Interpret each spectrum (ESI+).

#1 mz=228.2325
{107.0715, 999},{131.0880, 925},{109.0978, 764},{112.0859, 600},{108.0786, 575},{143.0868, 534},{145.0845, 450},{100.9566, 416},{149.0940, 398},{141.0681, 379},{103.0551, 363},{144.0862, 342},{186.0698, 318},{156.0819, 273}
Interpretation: Tentative composition C14H30NO+. Much of the strong signal is not assigned to this ion. Observed at 2154 s.

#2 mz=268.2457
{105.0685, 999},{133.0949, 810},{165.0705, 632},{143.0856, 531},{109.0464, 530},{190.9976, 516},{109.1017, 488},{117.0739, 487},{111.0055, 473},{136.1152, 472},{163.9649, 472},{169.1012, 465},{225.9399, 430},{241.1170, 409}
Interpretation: Unknown. Observed at 2168 s.

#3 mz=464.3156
{292.3000, 999} <C20H38N+ (loss of C3H9O6P)>,{310.3096, 487} <C20H40NO+ (loss of C3H7O5P)>,{293.3017, 261},{109.0996, 207},{155.0131, 137},{311.3100, 127},{125.0013, 82},{121.1015, 75} <C9H13+>,{112.1106, 72},{110.0977, 61},{107.0845, 56},{133.0983, 54},{104.1084, 54},{184.0720, 47}
Interpretation: Tentatively the lipid LPE O-18:2 (C23H46NO6P, [M+H]+). A better scan would help confirm this. (p = 0.69). Observed at 2169 s.

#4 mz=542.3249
{184.0735, 999} <C5H15NO4P+>,{104.1072, 686} <C5H14NO+>,{124.9998, 162} <C2H6O4P+>,{166.0629, 42} <C5H13NO3P+>
Interpretation: Probably LPC 20:5, C28H48NO7P, as [M+H]+. (p = 0.82). Observed at 2171 s.

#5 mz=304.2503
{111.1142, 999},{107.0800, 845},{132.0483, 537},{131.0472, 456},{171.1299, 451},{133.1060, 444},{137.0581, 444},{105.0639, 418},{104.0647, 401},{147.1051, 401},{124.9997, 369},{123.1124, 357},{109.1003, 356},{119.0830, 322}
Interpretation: Unknown. Observed at 2176 s.

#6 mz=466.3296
{184.0744, 999} <C5H15NO4P+>,{104.1076, 818} <C5H14NO+>,{133.0887, 391},{125.0016, 341},{107.0850, 205} <C8H11+>,{109.1008, 205} <C8H13+>,{123.0763, 175},{124.0157, 170} <C2H7NO3P+>,{121.1017, 158} <C9H13+>,{135.0887, 115},{120.0859, 113},{123.1144, 107},{111.0759, 105},{215.1085, 103}
Interpretation: Ion C23H49NO6P+, likely [M+H]+ of C23H48NO6P; structure open. (p = 0.74). Observed at 2178 s.

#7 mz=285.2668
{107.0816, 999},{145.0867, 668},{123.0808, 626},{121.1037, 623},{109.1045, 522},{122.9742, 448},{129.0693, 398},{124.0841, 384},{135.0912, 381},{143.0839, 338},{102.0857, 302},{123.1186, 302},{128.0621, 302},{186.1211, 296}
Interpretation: Not annotated. Observed at 2179 s.

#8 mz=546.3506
{184.0737, 999},{104.1075, 653} <C5H14NO+>,{125.0001, 177},{185.0771, 66},{105.1098, 51},{166.0621, 41}
Interpretation: Tentative composition C26H54NNaO7P+. This ion alone may not settle the call. (p = 0.70). Observed at 2183 s.

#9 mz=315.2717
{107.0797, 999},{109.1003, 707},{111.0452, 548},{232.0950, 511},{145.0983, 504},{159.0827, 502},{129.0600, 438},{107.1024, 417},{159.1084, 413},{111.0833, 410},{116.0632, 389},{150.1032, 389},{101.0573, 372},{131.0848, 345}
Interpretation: Unassigned. Observed at 2185 s.

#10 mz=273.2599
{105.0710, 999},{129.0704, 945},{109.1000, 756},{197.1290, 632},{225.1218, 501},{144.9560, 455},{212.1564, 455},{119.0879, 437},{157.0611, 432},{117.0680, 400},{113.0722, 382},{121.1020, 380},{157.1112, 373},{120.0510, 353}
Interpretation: Low-mass fragments fit 121.1020 C9H13+, 105.0710 C8H9+. Observed at 2186 s.

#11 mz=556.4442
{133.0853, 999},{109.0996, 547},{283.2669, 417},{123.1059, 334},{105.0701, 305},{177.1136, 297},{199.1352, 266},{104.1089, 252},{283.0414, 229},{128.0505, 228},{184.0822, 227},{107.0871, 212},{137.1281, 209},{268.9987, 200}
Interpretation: Tentative composition C28H62NO9+. A better scan would help confirm this. Observed at 2188 s.

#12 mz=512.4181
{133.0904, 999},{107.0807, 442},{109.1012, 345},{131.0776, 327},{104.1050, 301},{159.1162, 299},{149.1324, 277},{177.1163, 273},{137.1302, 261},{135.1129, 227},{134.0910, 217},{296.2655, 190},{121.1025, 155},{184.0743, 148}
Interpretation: Low-mass fragments fit 159.1162 C12H15+, 149.1324 C11H17+, 109.1012 C8H13+, 107.0807 C3H11N2O2+. Observed at 2189 s.

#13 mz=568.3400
{184.0730, 999} <C5H15NO4P+>,{104.1074, 885} <C5H14NO+>,{146.9805, 107},{125.0014, 96},{185.0777, 56},{109.1006, 52} <C8H13+>,{105.1100, 49},{509.2582, 43}
Interpretation: Ion C30H51NO7P+, likely [M+H]+ of C30H50NO7P; structure open. (p = 0.82). Observed at 2190 s.

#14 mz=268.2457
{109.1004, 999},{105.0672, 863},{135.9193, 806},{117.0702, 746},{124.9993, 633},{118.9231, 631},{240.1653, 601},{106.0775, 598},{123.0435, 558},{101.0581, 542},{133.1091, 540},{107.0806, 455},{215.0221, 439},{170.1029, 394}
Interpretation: No confident match or formula. Observed at 2193 s.

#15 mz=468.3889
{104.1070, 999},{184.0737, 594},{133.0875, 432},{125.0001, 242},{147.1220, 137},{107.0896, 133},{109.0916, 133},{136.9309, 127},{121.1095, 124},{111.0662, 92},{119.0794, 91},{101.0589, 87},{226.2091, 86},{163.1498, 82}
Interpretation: Low-mass fragments fit 111.0662 C4H7N4+, 104.1070 C5H14NO+. Commonly read as 104.1070 (choline), though other structures fit. Observed at 2194 s.

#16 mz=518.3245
{184.0733, 999} <C5H15NO4P+>,{104.1073, 659} <C5H14NO+>,{146.9817, 199},{125.0000, 188} <C2H6O4P+>,{166.0625, 66} <C5H13NO3P+>,{313.2753, 59} <C19H37O3+>,{185.0773, 41}
Interpretation: Ion C26H49NO7P+, likely [M+H]+ of C26H48NO7P; structure open. Likely class: Glycerophospholipids. A better scan would help confirm this. (p = 0.80). Observed at 2195 s.

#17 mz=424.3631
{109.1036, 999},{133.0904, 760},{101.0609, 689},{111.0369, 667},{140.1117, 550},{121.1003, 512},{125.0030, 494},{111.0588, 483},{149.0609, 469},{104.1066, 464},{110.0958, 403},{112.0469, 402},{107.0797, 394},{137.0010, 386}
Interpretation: Low-mass fragments fit 110.0958 C7H12N+, 104.1066 C5H14NO+. Commonly read as 104.1066 (choline), though other structures fit. Observed at 2197 s.

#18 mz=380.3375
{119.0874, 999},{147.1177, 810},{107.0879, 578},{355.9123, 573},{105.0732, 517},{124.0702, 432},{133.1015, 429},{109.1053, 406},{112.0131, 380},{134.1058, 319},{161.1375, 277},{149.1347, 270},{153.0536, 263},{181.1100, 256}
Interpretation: Low-mass fragments fit 147.1177 C11H15+, 133.1015 C10H13+. Observed at 2199 s.

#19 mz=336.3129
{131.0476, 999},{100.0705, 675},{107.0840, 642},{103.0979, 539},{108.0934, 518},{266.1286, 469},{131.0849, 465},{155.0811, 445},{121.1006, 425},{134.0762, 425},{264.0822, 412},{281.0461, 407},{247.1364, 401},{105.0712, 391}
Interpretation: Low-mass fragments fit 131.0849 C10H11+, 121.1006 C9H13+, 103.0979 C3H11N4+. Observed at 2202 s.

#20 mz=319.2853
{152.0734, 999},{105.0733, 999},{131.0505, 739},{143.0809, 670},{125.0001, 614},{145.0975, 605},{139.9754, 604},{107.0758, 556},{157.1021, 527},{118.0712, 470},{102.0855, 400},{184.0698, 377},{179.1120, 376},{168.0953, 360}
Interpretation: Not annotated. Observed at 2203 s.

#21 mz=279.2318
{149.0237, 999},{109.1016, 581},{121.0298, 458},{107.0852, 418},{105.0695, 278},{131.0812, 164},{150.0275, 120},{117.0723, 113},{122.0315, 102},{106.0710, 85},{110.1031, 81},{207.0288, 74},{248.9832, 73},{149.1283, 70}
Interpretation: Ion C18H31O2+, likely [M+H]+ of C18H30O2; structure open. Observed at 2205 s.

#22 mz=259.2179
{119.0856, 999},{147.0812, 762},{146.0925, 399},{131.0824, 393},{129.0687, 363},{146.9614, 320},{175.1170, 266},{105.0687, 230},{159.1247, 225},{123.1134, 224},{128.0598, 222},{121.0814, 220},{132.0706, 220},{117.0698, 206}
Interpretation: Low-mass fragments fit 119.0856 C9H11+, 117.0698 C9H9+. Observed at 2206 s.

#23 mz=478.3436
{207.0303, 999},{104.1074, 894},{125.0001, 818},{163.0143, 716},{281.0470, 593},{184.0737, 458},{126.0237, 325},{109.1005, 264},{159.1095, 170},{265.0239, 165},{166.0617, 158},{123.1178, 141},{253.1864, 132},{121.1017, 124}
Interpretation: Low-mass fragments fit 123.1178 C9H15+, 121.1017 C9H13+, 109.1005 C8H13+, 104.1074 C5H14NO+. Commonly read as 104.1074 (choline), though other structures fit. Observed at 2207 s.

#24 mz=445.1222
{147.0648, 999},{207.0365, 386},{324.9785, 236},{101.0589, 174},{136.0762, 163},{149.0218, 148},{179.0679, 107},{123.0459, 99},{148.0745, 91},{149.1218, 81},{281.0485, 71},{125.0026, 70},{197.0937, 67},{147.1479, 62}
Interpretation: Reads as siloxane background ion. A better scan would help confirm this. (p = 0.93). Observed at 2212 s.

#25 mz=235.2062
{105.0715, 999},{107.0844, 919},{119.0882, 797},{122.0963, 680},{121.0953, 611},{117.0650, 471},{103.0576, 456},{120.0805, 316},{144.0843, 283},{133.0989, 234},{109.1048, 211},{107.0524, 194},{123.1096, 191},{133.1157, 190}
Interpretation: Not annotated. Observed at 2222 s.

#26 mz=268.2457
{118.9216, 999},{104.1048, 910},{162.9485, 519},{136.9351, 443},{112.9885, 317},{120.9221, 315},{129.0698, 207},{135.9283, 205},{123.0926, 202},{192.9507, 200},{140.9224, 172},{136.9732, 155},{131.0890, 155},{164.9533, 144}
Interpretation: Not annotated. Observed at 2224 s.

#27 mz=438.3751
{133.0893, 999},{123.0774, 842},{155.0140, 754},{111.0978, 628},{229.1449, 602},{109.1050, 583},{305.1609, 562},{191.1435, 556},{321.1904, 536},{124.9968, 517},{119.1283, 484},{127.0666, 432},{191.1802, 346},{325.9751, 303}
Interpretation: Low-mass fragments fit 119.1283 C4H15N4+. Observed at 2226 s.

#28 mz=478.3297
{163.0147, 999} <C5H8O4P+>,{125.0012, 983},{166.0582, 320},{104.1070, 292} <C5H14NO+>,{184.0732, 252} <C5H15NO4P+>,{341.2990, 193},{106.9921, 173},{181.0235, 149},{310.3034, 110},{125.0596, 103} <C7H9O2+>,{126.0030, 102},{137.0055, 101},{133.0860, 100},{163.1392, 90}
Interpretation: Tentative composition C24H49NO6P+. Likely class: Glycerophospholipids. (p = 0.84). Observed at 2228 s.

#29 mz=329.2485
{105.0697, 999} <C8H9+>,{119.0859, 778} <C9H11+>,{131.0861, 746} <C10H11+ (loss of C12H22O2)>,{107.0856, 582} <C8H11+>,{117.0715, 552},{133.0999, 463},{145.1010, 418} <C11H13+ (loss of C11H20O2)>,{129.0713, 271},{157.1013, 227} <C12H13+ (loss of C10H20O2)>,{159.1171, 204} <C12H15+ (loss of C10H18O2)>,{132.0883, 189},{185.1304, 176},{143.0860, 172} <C11H11+ (loss of C11H22O2)>,{147.1142, 154}
Interpretation: Tentative composition C22H33O2+. (p = 0.72). Observed at 2229 s.

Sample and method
Listed for the study as a whole: rat, mouse
Mass spectrometer: 6530 QTOF/MS
Preparation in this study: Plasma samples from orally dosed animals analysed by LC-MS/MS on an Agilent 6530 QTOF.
Time: 2 h
Material: plasma
Study: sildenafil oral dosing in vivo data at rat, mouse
Tags: sildenafil, in vivo, oral dosing, rat, mouse
